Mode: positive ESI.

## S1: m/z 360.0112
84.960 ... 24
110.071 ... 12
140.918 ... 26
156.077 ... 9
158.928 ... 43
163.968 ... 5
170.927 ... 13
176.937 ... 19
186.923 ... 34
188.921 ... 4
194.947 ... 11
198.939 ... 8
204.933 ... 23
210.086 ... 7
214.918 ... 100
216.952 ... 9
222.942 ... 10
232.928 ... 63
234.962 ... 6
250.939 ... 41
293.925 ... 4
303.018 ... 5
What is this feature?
Reads as inorganic or metal-containing ion. Confidence 0.80. It comes off at 0.2 min.

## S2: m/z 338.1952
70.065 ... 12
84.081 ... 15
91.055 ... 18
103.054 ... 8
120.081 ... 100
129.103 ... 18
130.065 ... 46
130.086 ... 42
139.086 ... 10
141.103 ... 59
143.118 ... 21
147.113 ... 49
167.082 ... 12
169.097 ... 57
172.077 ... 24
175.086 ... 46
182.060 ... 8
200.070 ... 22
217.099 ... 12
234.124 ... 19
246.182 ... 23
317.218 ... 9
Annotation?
Fragments with one fitting formula: 147.113 C6H15N2O2+, 143.118 C7H15N2O+, 141.103 C7H13N2O+, 130.086 C6H12NO2+, 130.065 C9H8N+, 129.103 C6H13N2O+, 120.081 C8H10N+, 103.054 C8H7+, 91.055 C7H7+, 70.065 C4H8N+. Possible markers: 130.065 (indole methylene), 120.081 (phenylalanine immonium), 91.055 (benzyl or tropylium). It comes off at 2.8 min.

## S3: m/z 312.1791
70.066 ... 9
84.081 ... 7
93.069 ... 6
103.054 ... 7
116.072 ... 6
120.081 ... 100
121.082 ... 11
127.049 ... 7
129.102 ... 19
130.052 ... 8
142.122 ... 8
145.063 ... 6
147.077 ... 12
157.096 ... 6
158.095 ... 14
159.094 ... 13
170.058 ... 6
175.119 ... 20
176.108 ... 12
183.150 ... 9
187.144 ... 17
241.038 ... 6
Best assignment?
Fragments with one fitting formula: 147.077 C5H11N2O3+, 129.102 C6H13N2O+, 120.081 C8H10N+, 103.054 C8H7+, 84.081 C5H10N+. Possible markers: 120.081 (phenylalanine immonium). It comes off at 2.8 min.

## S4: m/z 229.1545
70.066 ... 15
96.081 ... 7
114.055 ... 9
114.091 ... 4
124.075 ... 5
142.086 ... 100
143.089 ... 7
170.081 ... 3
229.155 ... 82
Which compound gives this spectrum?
Tentatively Tmap, CC(C(=O)N1CCCC1C(=O)[O-])[N+](C)(C)C (C11H21N2O3, [M]+). Confidence 0.69. It comes off at 0.2 min.
Chance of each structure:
- Tmap, CC(C(=O)N1CCCC1C(=O)[O-])[N+](C)(C)C as [M]+ (69%)
- C[N+](C)(C)CCC(=O)N1CCCC1C(=O)O as [M]+ (in silico) (3%)
- not listed (28%)
Assigned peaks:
- m/z 70.066 C4H8N+
- m/z 96.081 C6H10N+
- m/z 114.055 C5H8NO2+
- m/z 114.091 C6H12NO+
- m/z 124.075 C7H10NO+
- m/z 142.086 C7H12NO2+ loss of C4H9NO
- m/z 229.155 C11H21N2O3+ precursor

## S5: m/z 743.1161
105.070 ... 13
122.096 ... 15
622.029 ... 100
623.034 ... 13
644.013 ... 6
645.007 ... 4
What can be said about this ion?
Fragments with one fitting formula: 122.096 C8H12N+, 105.070 C8H9+. It comes off at 0.8 min.

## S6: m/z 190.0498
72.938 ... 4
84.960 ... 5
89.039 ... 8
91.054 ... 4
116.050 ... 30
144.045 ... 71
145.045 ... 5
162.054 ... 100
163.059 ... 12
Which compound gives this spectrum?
[M+H]+ of C10H7NO3, probably Kynurenic acid, O=C(O)c1cc(=O)c2ccccc2[nH]1. Class: Quinolines and derivatives. Confidence 0.78. It comes off at 1.7 min.
Chance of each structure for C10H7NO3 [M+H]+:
- Kynurenic acid, O=C(O)c1cc(=O)c2ccccc2[nH]1 (78%)
- 8-hydroxy-2-quinolinecarboxylic acid, O=C(O)c1ccc2cccc(O)c2n1 (5%)
- not listed (17%)
Assigned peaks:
- m/z 89.039 C7H5+
- m/z 116.050 C8H6N+ loss of C2H2O3
- m/z 144.045 C9H6NO+ loss of CH2O2
- m/z 162.054 C9H8NO2+ loss of CO

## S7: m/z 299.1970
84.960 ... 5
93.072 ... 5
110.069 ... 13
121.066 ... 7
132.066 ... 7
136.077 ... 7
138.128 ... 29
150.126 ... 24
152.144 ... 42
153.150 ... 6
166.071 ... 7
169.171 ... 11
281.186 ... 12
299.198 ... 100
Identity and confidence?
Tentative composition C15H27N2O4+. A better scan would help confirm this. Confidence 0.73. It comes off at 0.5 min.
Chance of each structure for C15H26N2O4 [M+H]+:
- O=C(O)CCC(NCC1CCCN2CCCCC12)C(=O)O (in silico) (11%)
- not listed (89%)
Assigned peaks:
- m/z 121.066 C8H9O+
- m/z 132.066 C5H10NO3+
- m/z 138.128 C9H16N+
- m/z 152.144 C10H18N+
- m/z 281.186 C15H25N2O3+ loss of H2O
- m/z 299.198 C15H27N2O4+ precursor

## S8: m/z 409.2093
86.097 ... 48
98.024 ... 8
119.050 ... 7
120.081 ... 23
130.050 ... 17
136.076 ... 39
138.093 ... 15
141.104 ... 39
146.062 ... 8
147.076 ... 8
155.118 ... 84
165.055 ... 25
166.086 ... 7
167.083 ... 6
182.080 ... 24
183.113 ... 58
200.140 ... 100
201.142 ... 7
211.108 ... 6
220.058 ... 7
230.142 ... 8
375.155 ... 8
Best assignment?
[M+H]+ of C19H28N4O6; a weak lead is Asn-Leu-Tyr, CC(C)CC(NC(=O)C(N)CC(N)=O)C(=O)NC(Cc1ccc(O)cc1)C(=O)O or something close to it. Class: Polypeptides. Confidence 0.52. It comes off at 2.7 min.
Chance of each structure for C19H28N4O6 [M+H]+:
- Asn-Leu-Tyr, CC(C)CC(NC(=O)C(N)CC(N)=O)C(=O)NC(Cc1ccc(O)cc1)C(=O)O (42%)
- Asn-Ile-Tyr, CCC(C)C(NC(=O)C(N)CC(N)=O)C(=O)NC(Cc1ccc(O)cc1)C(=O)O (10%)
- not listed (48%)
Assigned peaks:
- m/z 86.097 C5H12N+
- m/z 98.024 C4H4NO2+
- m/z 119.050 C8H7O+
- m/z 120.081 C8H10N+
- m/z 130.050 C5H8NO3+
- m/z 136.076 C8H10NO+
- m/z 147.076 C5H11N2O3+
- m/z 155.118 C8H15N2O+
- m/z 165.055 C9H9O3+
- m/z 166.086 C9H12NO2+
- m/z 182.080 C7H10N4O2+•
- m/z 183.113 C9H15N2O2+
- m/z 200.140 C9H18N3O2+
- m/z 211.108 C10H15N2O3+

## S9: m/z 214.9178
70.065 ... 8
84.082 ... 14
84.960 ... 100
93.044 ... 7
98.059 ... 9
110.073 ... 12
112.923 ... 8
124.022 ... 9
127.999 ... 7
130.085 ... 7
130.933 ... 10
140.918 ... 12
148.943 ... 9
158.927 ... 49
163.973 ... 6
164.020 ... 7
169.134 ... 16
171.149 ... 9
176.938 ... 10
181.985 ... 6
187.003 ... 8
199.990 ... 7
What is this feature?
Mass differences fit C2H2O3 to 140.918. It comes off at 0.2 min.

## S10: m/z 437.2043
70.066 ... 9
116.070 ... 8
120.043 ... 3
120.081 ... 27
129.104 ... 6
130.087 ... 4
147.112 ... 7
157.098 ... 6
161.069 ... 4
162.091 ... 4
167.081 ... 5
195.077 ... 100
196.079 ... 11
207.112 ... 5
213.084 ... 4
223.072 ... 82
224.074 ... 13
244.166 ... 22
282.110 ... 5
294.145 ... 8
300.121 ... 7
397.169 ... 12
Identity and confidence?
Tentative composition C20H29N4O7+. Confidence 0.58. It comes off at 2.7 min.
Assigned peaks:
- m/z 70.066 C4H8N+
- m/z 116.070 C5H10NO2+
- m/z 120.081 C8H10N+
- m/z 147.112 C6H15N2O2+
- m/z 157.098 C7H13N2O2+
- m/z 162.091 C10H12NO+
- m/z 167.081 C8H11N2O2+
- m/z 195.077 C9H11N2O3+
- m/z 207.112 C11H15N2O2+
- m/z 223.072 C10H11N2O4+
- m/z 244.166 C11H22N3O3+
- m/z 294.145 C14H20N3O4+

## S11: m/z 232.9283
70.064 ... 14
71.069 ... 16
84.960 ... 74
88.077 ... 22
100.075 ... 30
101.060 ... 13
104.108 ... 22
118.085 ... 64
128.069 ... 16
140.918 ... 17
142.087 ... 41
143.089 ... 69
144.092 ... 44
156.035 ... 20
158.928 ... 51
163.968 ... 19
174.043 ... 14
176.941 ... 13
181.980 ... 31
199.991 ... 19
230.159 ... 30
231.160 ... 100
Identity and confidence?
Reads as inorganic or metal-containing ion. A better scan would help confirm this. Confidence 0.78. It comes off at 0.2 min.

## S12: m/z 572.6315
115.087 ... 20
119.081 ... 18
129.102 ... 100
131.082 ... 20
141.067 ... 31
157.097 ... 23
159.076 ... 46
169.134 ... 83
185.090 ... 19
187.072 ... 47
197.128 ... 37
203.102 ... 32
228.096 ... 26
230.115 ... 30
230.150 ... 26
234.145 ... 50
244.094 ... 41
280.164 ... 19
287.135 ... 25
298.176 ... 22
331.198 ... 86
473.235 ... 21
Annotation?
Fragments with one fitting formula: 169.134 C9H17N2O+, 157.097 C7H13N2O2+, 129.102 C6H13N2O+, 119.081 C4H11N2O2+, 115.087 C5H11N2O+. It comes off at 2.6 min.

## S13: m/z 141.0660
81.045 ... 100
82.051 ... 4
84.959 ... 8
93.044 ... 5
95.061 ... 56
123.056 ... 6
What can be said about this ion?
[M+H]+ of C6H8N2O2, probably imidazole propionate, O=C(O)CCc1c[nH]cn1. Class: Azoles. Confidence 0.71. It comes off at 0.3 min.
Chance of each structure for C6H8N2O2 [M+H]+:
- imidazole propionate, O=C(O)CCc1c[nH]cn1 (71%)
- not listed (29%)
Assigned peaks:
- m/z 81.045 C4H5N2+ (piece *Cc1c[nH]cn1)
- m/z 93.044 C5H5N2+ loss of CH4O2
- m/z 95.061 C5H7N2+ loss of CH2O2
- m/z 123.056 C6H7N2O+ loss of H2O

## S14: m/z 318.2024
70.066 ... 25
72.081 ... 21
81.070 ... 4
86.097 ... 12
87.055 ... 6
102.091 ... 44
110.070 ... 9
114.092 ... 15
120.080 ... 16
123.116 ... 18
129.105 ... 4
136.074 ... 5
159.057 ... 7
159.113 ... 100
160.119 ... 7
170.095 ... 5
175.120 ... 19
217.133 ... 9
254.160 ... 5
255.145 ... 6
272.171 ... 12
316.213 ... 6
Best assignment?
C14H28N3O5+; most likely C14H27N3O5 as [M+H]+. No structure assigned. Class: Carboxylic acids and derivatives. Confidence 0.76. It comes off at 2.7 min.
Chance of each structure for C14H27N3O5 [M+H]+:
- Ser-Val-Leu, CC(C)CC(NC(=O)C(NC(=O)C(N)CO)C(C)C)C(=O)O (23%)
- Ser-Val-Ile, CCC(C)C(NC(=O)C(NC(=O)C(N)CO)C(C)C)C(=O)O (18%)
- Val-Ser-Ile, CCC(C)C(NC(=O)C(CO)NC(=O)C(N)C(C)C)C(=O)O (3%)
- not listed (56%)
Assigned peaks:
- m/z 70.066 C4H8N+
- m/z 72.081 C4H10N+
- m/z 81.070 C6H9+
- m/z 86.097 C5H12N+
- m/z 87.055 C3H7N2O+
- m/z 102.091 C5H12NO+
- m/z 110.070 C5H8N3+
- m/z 114.092 C6H12NO+
- m/z 123.116 C9H15+
- m/z 159.113 C7H15N2O2+
- m/z 217.133 C13H17N2O+

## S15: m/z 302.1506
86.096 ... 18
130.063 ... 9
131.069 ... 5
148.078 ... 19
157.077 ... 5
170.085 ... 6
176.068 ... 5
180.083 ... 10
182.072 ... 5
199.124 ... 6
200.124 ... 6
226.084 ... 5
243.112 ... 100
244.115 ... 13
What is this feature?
Tentative formulas, best first: C16H20N3O3+ (score 0.15, explains 37%). It comes off at 0.9 min.

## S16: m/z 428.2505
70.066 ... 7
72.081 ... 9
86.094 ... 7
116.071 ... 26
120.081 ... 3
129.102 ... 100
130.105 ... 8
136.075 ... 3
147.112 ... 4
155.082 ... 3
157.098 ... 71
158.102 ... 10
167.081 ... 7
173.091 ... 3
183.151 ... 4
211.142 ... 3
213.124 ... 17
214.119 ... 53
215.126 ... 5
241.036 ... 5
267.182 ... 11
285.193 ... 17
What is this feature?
[M+H]+ of C19H33N5O6; a weak lead is CC(C)C(NC(=O)CN)C(=O)NCC(=O)NC(C(=O)N1CCCC1C(=O)O)C(C)C or something close to it. Class: Polypeptides. Confidence 0.59. It comes off at 2.8 min.
Chance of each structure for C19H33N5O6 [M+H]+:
- CC(C)C(NC(=O)CN)C(=O)NCC(=O)NC(C(=O)N1CCCC1C(=O)O)C(C)C (59%)
- not listed (41%)
Assigned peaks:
- m/z 70.066 C4H8N+
- m/z 72.081 C4H10N+
- m/z 116.071 C5H10NO2+
- m/z 129.102 C6H13N2O+
- m/z 147.112 C6H15N2O2+
- m/z 157.098 C7H13N2O2+
- m/z 167.081 C8H11N2O2+
- m/z 213.124 C10H17N2O3+
- m/z 214.119 C9H16N3O3+
- m/z 267.182 C13H23N4O2+
- m/z 285.193 C13H25N4O3+

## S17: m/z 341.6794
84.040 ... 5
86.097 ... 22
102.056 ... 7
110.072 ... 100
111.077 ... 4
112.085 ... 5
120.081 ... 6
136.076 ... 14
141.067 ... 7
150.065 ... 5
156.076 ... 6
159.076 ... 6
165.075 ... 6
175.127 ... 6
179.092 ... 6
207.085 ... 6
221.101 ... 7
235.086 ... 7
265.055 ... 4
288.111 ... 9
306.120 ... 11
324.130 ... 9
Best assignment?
Fragments with one fitting formula: 136.076 C8H10NO+, 120.081 C8H10N+, 110.072 C5H8N3+, 86.097 C5H12N+. Possible markers: 110.072 (histidine immonium), 86.097 (leucine or isoleucine immonium). It comes off at 2.6 min.

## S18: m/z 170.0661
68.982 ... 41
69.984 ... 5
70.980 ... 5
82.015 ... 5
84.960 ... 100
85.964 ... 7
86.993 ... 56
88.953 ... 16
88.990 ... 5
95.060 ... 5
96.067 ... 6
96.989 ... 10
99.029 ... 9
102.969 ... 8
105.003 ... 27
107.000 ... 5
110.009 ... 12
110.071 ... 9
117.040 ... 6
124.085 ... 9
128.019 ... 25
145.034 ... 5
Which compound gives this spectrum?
Mass differences fit C3H6 to 128.019. It comes off at 0.2 min.

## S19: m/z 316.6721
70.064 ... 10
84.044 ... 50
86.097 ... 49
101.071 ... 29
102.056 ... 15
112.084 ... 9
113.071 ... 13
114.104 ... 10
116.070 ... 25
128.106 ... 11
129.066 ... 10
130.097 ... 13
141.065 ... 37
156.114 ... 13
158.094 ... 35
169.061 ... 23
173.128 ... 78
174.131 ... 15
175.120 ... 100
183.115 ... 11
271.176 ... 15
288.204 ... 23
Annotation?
Fragments with one fitting formula: 113.071 C5H9N2O+, 101.071 C4H9N2O+, 84.044 C4H6NO+. Possible markers: 84.044 (glutamate or glutamine fragment). It comes off at 0.8 min.

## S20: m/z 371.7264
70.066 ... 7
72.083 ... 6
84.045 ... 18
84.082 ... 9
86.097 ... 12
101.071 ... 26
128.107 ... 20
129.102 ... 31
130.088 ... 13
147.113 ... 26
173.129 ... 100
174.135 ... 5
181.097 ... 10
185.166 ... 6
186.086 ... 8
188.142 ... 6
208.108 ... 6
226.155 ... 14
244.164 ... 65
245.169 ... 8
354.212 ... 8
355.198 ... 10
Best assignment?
Fragments with one fitting formula: 147.113 C6H15N2O2+, 129.102 C6H13N2O+, 128.107 C7H14NO+, 101.071 C4H9N2O+. It comes off at 2.5 min.

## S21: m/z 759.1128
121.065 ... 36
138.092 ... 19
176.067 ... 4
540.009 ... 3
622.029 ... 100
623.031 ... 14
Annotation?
Fragments with one fitting formula: 138.092 C8H12NO+, 121.065 C8H9O+. It comes off at 0.4 min.

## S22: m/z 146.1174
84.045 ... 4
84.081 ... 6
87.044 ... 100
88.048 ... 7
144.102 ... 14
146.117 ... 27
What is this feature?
Tentatively Acetylcholine, CC(=O)OCC[N+](C)(C)C (C7H16NO2, [M]+). Confidence 0.57. It comes off at 0.2 min.
Chance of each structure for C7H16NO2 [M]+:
- Acetylcholine, CC(=O)OCC[N+](C)(C)C (57%)
- Deoxycarnitine, C[N+](C)(C)CCCC(=O)O (9%)
- not listed (34%)
Assigned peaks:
- m/z 84.045 C4H6NO+ loss of C3H10O
- m/z 84.081 C5H10N+ loss of C2H6O2
- m/z 87.044 C4H7O2+ loss of C3H9N
- m/z 146.117 C7H16NO2+ precursor

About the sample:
Organism: Acinonyx jubatus
Acquired on: maXis
Method: C18 positive ESI maXis
Treatment: diet change to new meat diet
Time: DAY 10
Health: healthy
Material: feces
Title: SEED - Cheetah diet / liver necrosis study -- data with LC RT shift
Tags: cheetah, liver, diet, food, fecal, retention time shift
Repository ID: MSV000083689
